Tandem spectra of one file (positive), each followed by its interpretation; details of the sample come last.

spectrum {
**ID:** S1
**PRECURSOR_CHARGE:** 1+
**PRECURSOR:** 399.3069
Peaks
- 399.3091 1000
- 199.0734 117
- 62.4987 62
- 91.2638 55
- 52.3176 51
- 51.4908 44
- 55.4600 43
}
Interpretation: Ion formula probably C21H44NaO5+. This ion alone may not settle the call. Retention time: 8.1 min.

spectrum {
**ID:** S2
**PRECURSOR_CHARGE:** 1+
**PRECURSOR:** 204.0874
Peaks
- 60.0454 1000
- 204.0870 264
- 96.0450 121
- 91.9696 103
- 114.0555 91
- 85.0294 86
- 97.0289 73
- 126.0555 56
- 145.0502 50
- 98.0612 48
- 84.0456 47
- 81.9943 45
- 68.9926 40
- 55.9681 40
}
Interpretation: Composition C8H14NO5+; not identified further. This scan alone may not settle the call. (p = 0.93). Retention time: 1.4 min.
Fragment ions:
  m/z 204.0870 C8H14NO5+ precursor
  m/z 145.0502 C6H9O4+ loss of C2H5NO
  m/z 126.0555 C6H8NO2+ loss of C2H6O3
  m/z 114.0555 C5H8NO2+ loss of C3H6O3
  m/z 98.0612 C5H8NO+
  m/z 97.0289 C5H5O2+
  m/z 96.0450 C5H6NO+
  m/z 85.0294 C4H5O2+
  m/z 84.0456 C4H6NO+
  m/z 60.0454 C2H6NO+
Candidates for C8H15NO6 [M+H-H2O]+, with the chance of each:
  N-Acetyl-glucopyranosylamine, CC(=O)NC1OC(CO)C(O)C(O)C1O, p=0.10
  something else, p=0.90

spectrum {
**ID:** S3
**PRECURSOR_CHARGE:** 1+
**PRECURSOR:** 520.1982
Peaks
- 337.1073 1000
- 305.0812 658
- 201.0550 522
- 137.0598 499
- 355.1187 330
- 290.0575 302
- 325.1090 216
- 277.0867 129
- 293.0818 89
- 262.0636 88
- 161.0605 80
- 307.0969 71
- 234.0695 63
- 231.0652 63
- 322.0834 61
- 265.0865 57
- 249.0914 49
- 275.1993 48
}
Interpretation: Ion formula probably C29H30NO8+. (p = 0.59). Retention time: 2.7 min.
Fragment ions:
  m/z 355.1187 C20H19O6+
  m/z 337.1073 C20H17O5+
  m/z 325.1090 C19H17O5+
  m/z 307.0969 C19H15O4+
  m/z 305.0812 C19H13O4+
  m/z 293.0818 C18H13O4+
  m/z 290.0575 C18H10O4+•
  m/z 277.0867 C18H13O3+
  m/z 265.0865 C17H13O3+
  m/z 249.0914 C17H13O2+
  m/z 231.0652 C13H11O4+
  m/z 201.0550 C12H9O3+
  m/z 161.0605 C10H9O2+
  m/z 137.0598 C8H9O2+

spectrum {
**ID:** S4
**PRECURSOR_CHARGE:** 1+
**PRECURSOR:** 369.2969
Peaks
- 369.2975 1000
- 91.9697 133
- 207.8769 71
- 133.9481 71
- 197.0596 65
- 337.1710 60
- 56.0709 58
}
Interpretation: Composition C20H42NaO4+; not identified further. This ion alone may not settle the call. Retention time: 8.1 min.

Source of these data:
Organism: Solanum tuberosum
Acquired on: Orbitrap
Study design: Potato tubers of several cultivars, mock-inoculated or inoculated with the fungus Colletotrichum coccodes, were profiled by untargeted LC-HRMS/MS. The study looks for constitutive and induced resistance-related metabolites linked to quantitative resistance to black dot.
Extract: methanol with 1% acetic acid
Material: tuber skin (periderm)
Tags: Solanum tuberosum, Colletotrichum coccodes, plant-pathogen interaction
